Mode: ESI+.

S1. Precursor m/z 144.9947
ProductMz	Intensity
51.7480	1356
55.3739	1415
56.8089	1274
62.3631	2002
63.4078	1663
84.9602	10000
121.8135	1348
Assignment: Reads as inorganic or metal-containing ion. This scan alone may not settle the call. The spectrum may be mixed. Elutes at 4.7 min. Energy setting: 40.

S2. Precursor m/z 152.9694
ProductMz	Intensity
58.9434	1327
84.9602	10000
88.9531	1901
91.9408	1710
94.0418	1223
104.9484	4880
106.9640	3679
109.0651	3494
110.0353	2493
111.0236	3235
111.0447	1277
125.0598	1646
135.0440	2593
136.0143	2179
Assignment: Reads as inorganic or metal-containing ion. The spectrum may be mixed. Elutes at 4.7 min. Energy setting: 40.

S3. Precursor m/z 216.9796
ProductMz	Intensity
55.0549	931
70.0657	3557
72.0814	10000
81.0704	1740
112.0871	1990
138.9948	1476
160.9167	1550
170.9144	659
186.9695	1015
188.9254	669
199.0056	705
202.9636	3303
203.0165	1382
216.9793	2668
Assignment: Reads as inorganic or metal-containing ion. This scan alone may not settle the call. The spectrum may be mixed. Elutes at 4.7 min. Energy setting: 40.

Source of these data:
Source: Triticum aestivum
Acquired on: Thermo Q Exactive HF-X Orbitrap
Method: positive polarity, C18
Strain: Zhoumai 22
Extract: 80% methanol
Material: grain
Run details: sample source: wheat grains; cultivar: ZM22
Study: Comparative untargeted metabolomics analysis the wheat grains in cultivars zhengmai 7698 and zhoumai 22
